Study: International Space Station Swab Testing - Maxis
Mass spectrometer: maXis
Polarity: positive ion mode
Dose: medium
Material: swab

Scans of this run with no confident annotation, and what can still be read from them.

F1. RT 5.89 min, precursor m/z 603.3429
tall (over 50%)	227.1294 [C12H19O4+], 397.2263 [C21H33O7+], 415.2349 [C21H35O8+]
medium (10 to 50%)	125.0971 [C8H13O+], 153.0919 [C9H13O2+], 171.1033 [C9H15O3+], 189.1131 [C9H17O4+], 228.1333, 245.1396 [C12H21O5+], 365.1380, 379.2139 [C21H31O6+], 398.2278, 416.2404, 567.3226 [C30H47O10+], 585.3297 [C30H49O11+]
short (up to 10%)	97.1020 [C7H13+], 261.1113 [C15H17O4+], 549.3109 [C30H45O9+]
-> Tentative composition C30H51O12+.

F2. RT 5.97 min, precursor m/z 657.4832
tall (over 50%)	117.0914 [C6H13O2+], 175.1336 [C9H19O3+]
medium (10 to 50%)	99.0812 [C6H11O+], 115.0767 [C6H11O2+], 118.0930, 125.0979 [C8H13O+], 190.9492, 227.1282 [C12H19O4+], 233.1763 [C12H25O4+], 311.1257, 337.1066, 341.1325, 341.1945, 342.1368, 343.1258 [C12H23O11+], 353.1969 [C19H29O6+], 359.1418, 369.1984
-> [M+H]+ of C33H68O12, probably PPG (11), CC(O)COC(C)COC(C)COC(C)COC(C)COC(C)COC(C)COC(C)COC(C)COC(C)COC(C)CO.
Ranked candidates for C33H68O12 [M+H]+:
PPG (11), CC(O)COC(C)COC(C)COC(C)COC(C)COC(C)COC(C)COC(C)COC(C)COC(C)COC(C)CO 0.85
something else 0.15

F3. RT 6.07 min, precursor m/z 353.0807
tall (over 50%)	105.0348 [C7H5O+ benzoyl], 149.0610 [C9H9O2+ from *CCOC(=O)c1ccccc1]
medium (10 to 50%)	160.9912, 163.0295, 179.0031, 197.0145, 215.0244 [C14H8K+], 249.0430, 285.0652, 311.0817
short (up to 10%)	77.0405 [C6H5+ phenyl], 105.0708 [C8H9+], 145.0188, 211.9769, 229.9860, 267.0573, 293.0745, 351.2185
-> [M+K]+ of C18H18O5, probably Diethylene glycol dibenzoate, O=C(OCCOCCOC(=O)c1ccccc1)c1ccccc1. Class: Benzene and substituted derivatives.
Ranked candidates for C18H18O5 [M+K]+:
Diethylene glycol dibenzoate, O=C(OCCOCCOC(=O)c1ccccc1)c1ccccc1 0.86
something else 0.14

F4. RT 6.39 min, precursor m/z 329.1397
tall (over 50%)	119.0495 [C8H7O+], 149.0601 [C9H9O2+], 163.0756 [C10H11O2+]
medium (10 to 50%)	105.0339 [C7H5O+]
short (up to 10%)	91.0545 [C7H7+], 120.0536, 150.0627, 164.0784
-> [M+H]+ of C19H20O5; best candidate, uncertain: 2-(2-benzoyloxyethoxy)ethyl 4-methylbenzoate, Cc1ccc(C(=O)OCCOCCOC(=O)c2ccccc2)cc1.
Ranked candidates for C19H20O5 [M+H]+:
2-(2-benzoyloxyethoxy)ethyl 4-methylbenzoate, Cc1ccc(C(=O)OCCOCCOC(=O)c2ccccc2)cc1 0.62
something else 0.38

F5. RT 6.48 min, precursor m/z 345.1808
tall (over 50%)	105.0345 [C7H5O+], 289.1173 [C11H23NaO5P+], 345.1798 [C15H31NaO5P+ (precursor)]
medium (10 to 50%)	149.0620 [C9H9O2+], 163.0759 [C10H11O2+], 164.0796, 215.0435 [C7H13NaO4P+], 233.0532 [C7H15NaO5P+]
short (up to 10%)	67.0562 [C5H7+], 83.0865 [C6H11+], 93.0708 [C7H9+], 106.0373, 109.1012 [C8H13+], 119.0494 [C8H7O+], 133.1018 [C10H13+], 178.9999, 290.1200
-> C15H31NaO5P+; most likely C15H31O5P as [M+Na]+. No structure assigned. Class: Organic phosphonic acids and derivatives. A better scan would help confirm this.
Ranked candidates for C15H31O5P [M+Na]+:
butyl 3-dibutoxyphosphorylpropanoate, CCCCOC(=O)CCP(=O)(OCCCC)OCCCC 0.33
butyl 2-dibutoxyphosphorylpropanoate, CCCCOC(=O)C(C)P(=O)(OCCCC)OCCCC 0.05
something else 0.62

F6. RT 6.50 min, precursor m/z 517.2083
tall (over 50%)	149.0598 [C9H9O2+]
medium (10 to 50%)	105.0344 [C7H5O+], 150.0624
short (up to 10%)	193.0853 [C11H13O3+], 515.2955
-> Tentative composition C27H33O10+. This ion alone may not settle the call.

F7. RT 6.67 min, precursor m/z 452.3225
tall (over 50%)	155.0702 [C8H11O3+]
medium (10 to 50%)	89.0602 [C4H9O2+], 111.0444 [C6H7O2+], 145.1220 [C8H17O2+], 156.0736, 157.0853 [C8H13O3+], 163.1329 [C8H19O3+], 173.0809 [C8H13O4+], 217.1074 [C10H17O5+], 255.1583, 317.1948
short (up to 10%)	101.0965 [C6H13O+], 107.0707 [C4H11O3+], 164.1364, 237.1248, 261.1324, 313.1617
-> Likely Bis[2-(2-butoxyethoxy)ethyl] hexandioate, CCCCOCCOCCOC(=O)CCCCC(=O)OCCOCCOCCCC or a close isomer (C22H42O8, [M+NH4]+).
Ranked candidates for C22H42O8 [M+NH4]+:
Bis[2-(2-butoxyethoxy)ethyl] hexandioate, CCCCOCCOCCOC(=O)CCCCC(=O)OCCOCCOCCCC 0.45
bis[2-[2-(2-methylpropoxy)ethoxy]ethyl] hexanedioate, CC(C)COCCOCCOC(=O)CCCCC(=O)OCCOCCOCC(C)C 0.08
bis[2-(2-butoxyethoxy)ethyl] 2-propylpropanedioate, CCCCOCCOCCOC(=O)C(CCC)C(=O)OCCOCCOCCCC 0.04
something else 0.43

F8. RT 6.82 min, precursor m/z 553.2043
tall (over 50%)	149.0595, 553.2044 [C28H34NaO10+ (precursor)]
medium (10 to 50%)	105.0337 [C7H5O+], 333.0945, 431.1669
short (up to 10%)	89.0605 [C4H9O2+], 106.0505, 133.0880 [C6H13O3+], 150.0627, 163.0733 [C8H12NaO2+], 193.0858, 290.2108, 293.2099, 334.0997, 432.1720, 503.1375, 550.3176, 551.3558
-> Tentative composition C28H34NaO10+. A better scan would help confirm this.
Ranked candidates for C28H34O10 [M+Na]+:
bis[2-(2-benzoyloxyethoxy)ethyl] hexanedioate, O=C(CCCCC(=O)OCCOCCOC(=O)c1ccccc1)OCCOCCOC(=O)c1ccccc1 0.26
something else 0.74

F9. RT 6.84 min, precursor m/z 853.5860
tall (over 50%)	853.5869 [C42H86NaO15+ (precursor)]
short (up to 10%)	89.0601 [C4H9O2+], 133.0856 [C6H13O3+], 144.0781, 163.0745, 177.1097, 221.1387 [C10H21O5+], 291.2329, 365.1345, 511.2502, 850.5572, 851.5634
-> [M+Na]+ of C42H86O15; best candidate, uncertain: CC(O)COC(C)COC(C)COC(C)COC(C)COC(C)COC(C)COC(C)COC(C)COC(C)COC(C)COC(C)COC(C)COC(C)CO. Class: Organooxygen compounds. This ion alone may not settle the call.

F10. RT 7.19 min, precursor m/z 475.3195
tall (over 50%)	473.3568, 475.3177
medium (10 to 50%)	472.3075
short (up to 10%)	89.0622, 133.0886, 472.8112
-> Tentative composition C27H43N2O5+. The call may need more than this one scan.

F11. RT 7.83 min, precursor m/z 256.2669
tall (over 50%)	256.2665 [C16H34NO+ (precursor)]
medium (10 to 50%)	88.0773 [C4H10NO+]
short (up to 10%)	91.0542, 100.0775 [C5H10NO+], 102.0927 [C5H12NO+], 130.1243 [C7H16NO+], 144.1361, 158.1573, 186.1874 [C11H24NO+]
-> Tentative composition C16H34NO+. A better scan would help confirm this.

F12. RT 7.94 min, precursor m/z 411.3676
tall (over 50%)	411.3675 [C29H47O+ (precursor)]
short (up to 10%)	80.9493, 81.0715 [C6H9+], 95.0870 [C7H11+], 107.0875 [C8H11+], 120.0904, 133.0981, 135.1197, 147.1178 [C11H15+], 149.1314 [C11H17+], 155.0821, 157.1014 [C12H13+], 163.1511, 173.1318 [C13H17+], 177.1666 [C13H21+], 211.1518, 271.2065 [C19H27O+], 393.3535 [C29H45+]
-> Tentative composition C29H47O+. A better scan would help confirm this.

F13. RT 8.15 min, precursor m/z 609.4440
tall (over 50%)	393.3561, 411.3675 [C29H47O+]
medium (10 to 50%)	157.1032 [C12H13+], 159.1180 [C12H15+], 173.1350 [C13H17+], 175.1137 [C12H15O+], 253.1979 [C19H25+], 383.3711 [C28H47+], 394.3596, 412.3710, 429.3776 [C29H49O2+]
short (up to 10%)	145.1022 [C11H13+], 147.1184 [C11H15+], 149.1338 [C11H17+], 171.1180 [C13H15+], 225.1657 [C17H21+], 384.3772, 430.3841
-> C35H61O8+; most likely C35H60O8 as [M+H]+. No structure assigned. Class: Steroids and steroid derivatives. A better scan would help confirm this.

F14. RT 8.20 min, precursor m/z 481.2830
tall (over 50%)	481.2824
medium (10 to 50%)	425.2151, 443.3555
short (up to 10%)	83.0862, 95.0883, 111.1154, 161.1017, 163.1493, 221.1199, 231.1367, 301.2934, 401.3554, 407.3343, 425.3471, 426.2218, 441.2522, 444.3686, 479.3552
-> Tentative composition C32H37N2O2+. A better scan would help confirm this.

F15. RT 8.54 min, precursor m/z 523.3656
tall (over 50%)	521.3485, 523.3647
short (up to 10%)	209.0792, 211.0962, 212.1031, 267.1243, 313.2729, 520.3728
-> Tentative composition C28H52NaO7+.

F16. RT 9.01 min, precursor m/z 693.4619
tall (over 50%)	693.4613 [C37H66NaO10+ (precursor)]
medium (10 to 50%)	175.1323 [C9H19O3+], 437.2167 [C21H34NaO8+], 505.3515, 691.4458, 691.9479
short (up to 10%)	115.0783, 117.0915 [C6H13O2+], 157.1086, 337.1102, 389.2467, 447.2980, 483.3752 [C28H51O6+], 503.3274 [C26H47O9+], 561.3632, 563.3837, 621.4260, 679.4567
-> Tentative composition C37H66NaO10+. This ion alone may not settle the call.

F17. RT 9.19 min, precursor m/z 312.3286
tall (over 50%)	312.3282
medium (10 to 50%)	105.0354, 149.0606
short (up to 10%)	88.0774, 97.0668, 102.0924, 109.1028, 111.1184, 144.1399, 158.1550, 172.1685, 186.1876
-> C20H42NO+; most likely C20H41NO as [M+H]+. No structure assigned.

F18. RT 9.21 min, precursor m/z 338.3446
tall (over 50%)	83.0870 [C6H11+], 95.0865 [C7H11+], 97.0661 [C6H9O+], 97.1022 [C7H13+], 100.0767 [C5H10NO+], 107.0865 [C8H11+], 114.0923 [C6H12NO+], 121.1021 [C9H13+], 135.1176 [C10H15+], 149.1334 [C11H17+], 338.3436 [C22H44NO+ (precursor)]
medium (10 to 50%)	69.0716 [C5H9+], 93.0708 [C7H9+], 109.1021 [C8H13+], 111.0816 [C7H11O+], 111.1181 [C8H15+], 125.0968 [C8H13O+], 128.1078 [C7H14NO+]
-> C22H44NO+; most likely C22H43NO as [M+H]+. No structure assigned.

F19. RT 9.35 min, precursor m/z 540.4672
tall (over 50%)	138.0928 [C8H12NO+], 156.1032 [C8H14NO2+], 540.4655 [C32H62NO5+ (precursor)]
medium (10 to 50%)	110.0966 [C7H12N+], 126.0923 [C7H12NO+], 174.1134 [C8H16NO3+], 522.4584 [C32H60NO4+], 523.4624, 538.3758
short (up to 10%)	80.9477, 120.0821 [C8H10N+], 139.0791, 157.1065, 175.1130 [C12H15O+], 378.3722 [C25H48NO+], 384.3849 [C24H50NO2+], 504.4404 [C32H58NO3+], 538.8859
-> Likely the lipid Cer 32:2;O4 (C32H61NO5, [M+H]+).

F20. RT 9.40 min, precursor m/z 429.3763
tall (over 50%)	429.3756 [C29H49O2+ (precursor)]
medium (10 to 50%)	159.1180 [C12H15+], 175.1129 [C12H15O+], 393.3549 [C29H45+], 411.3654 [C29H47O+]
short (up to 10%)	81.0710 [C6H9+], 95.0867 [C7H11+], 107.0862 [C8H11+], 109.1016 [C8H13+], 133.1021 [C10H13+], 135.1182 [C10H15+], 145.1022 [C11H13+], 147.1177 [C11H15+], 149.1330 [C11H17+], 157.1020 [C12H13+], 163.1135 [C11H15O+], 173.1328 [C13H17+], 412.3693
-> [M+H]+ of C29H48O2; a weak lead is CCC(CCC(C)C1CCC2C3C(=O)C=C4CC(O)CCC4(C)C3CCC12C)C(C)C or something close to it.
Ranked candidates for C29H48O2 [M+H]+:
CCC(CCC(C)C1CCC2C3C(=O)C=C4CC(O)CCC4(C)C3CCC12C)C(C)C 0.35
CCC(CCC(C)C1CCC2C3C(C=O)=C4CC(O)CCC4(C)C3CCC12C)C(C)C 0.07
Stigmastane-3,6-dione, CCC(CCC(C)C1CCC2C3CC(=O)C4CC(=O)CCC4(C)C3CCC12C)C(C)C 0.05
something else 0.53

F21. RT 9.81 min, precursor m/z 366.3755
tall (over 50%)	83.0856 [C6H11+], 95.0859 [C7H11+], 97.0660 [C6H9O+], 97.1023 [C7H13+], 107.0872 [C8H11+], 111.1175 [C8H15+], 121.1023 [C9H13+], 135.1180 [C10H15+], 149.1331 [C11H17+], 366.3752 [C24H48NO+ (precursor)]
medium (10 to 50%)	69.0710 [C5H9+], 81.0702 [C6H9+], 93.0726, 100.0755 [C5H10NO+], 109.1033 [C8H13+], 111.0817 [C7H11O+], 114.0914 [C6H12NO+], 331.3384 [C24H43+]
-> Likely the lipid FA 24:1 amide (C24H47NO, [M+H]+).

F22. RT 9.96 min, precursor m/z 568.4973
tall (over 50%)	568.4965 [C34H66NO5+ (precursor)]
medium (10 to 50%)	126.0916 [C7H12NO+], 138.0922 [C8H12NO+], 156.1020 [C8H14NO2+], 174.1137 [C8H16NO3+], 550.4875 [C34H64NO4+], 551.4896
short (up to 10%)	139.0766 [C8H11O2+], 139.0960, 282.2814 [C18H36NO+], 313.2008 [C17H29O5+], 389.2533, 412.4226, 447.2948, 487.3240, 505.3385, 532.4775 [C34H62NO3+], 563.3813
-> Tentative composition C34H66NO5+. A better scan would help confirm this.

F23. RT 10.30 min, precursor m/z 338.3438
tall (over 50%)	69.0714 [C5H9+], 83.0860 [C6H11+], 97.1032 [C7H13+], 121.1010 [C9H13+], 135.1177 [C10H15+], 149.1333 [C11H17+], 338.3438 [C22H44NO+ (precursor)]
medium (10 to 50%)	81.0715 [C6H9+], 93.0714 [C7H9+], 95.0858 [C7H11+], 100.0765 [C5H10NO+], 107.0863 [C8H11+], 109.1014 [C8H13+], 111.0808 [C7H11O+], 114.0930 [C6H12NO+], 125.0958 [C8H13O+], 303.3073 [C22H39+], 321.3164 [C22H41O+]
-> A weak lead: FA 22:1 amide, C22H43NO, [M+H]+.

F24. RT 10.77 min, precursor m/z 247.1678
tall (over 50%)	124.0876 [C6H10N3+]
medium (10 to 50%)	107.0604 [C6H7N2+], 148.0883 [C8H10N3+]
short (up to 10%)	80.9495, 83.0600 [C4H7N2+], 118.9689, 125.0940, 135.9689, 165.1151 [C8H13N4+], 189.1106
-> Tentative composition C12H19N6+.

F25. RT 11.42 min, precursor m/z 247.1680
tall (over 50%)	124.0870 [C6H10N3+]
medium (10 to 50%)	148.0871 [C8H10N3+], 165.1143 [C8H13N4+]
short (up to 10%)	107.0627 [C6H7N2+], 125.0883
-> Tentative composition C12H19N6+.
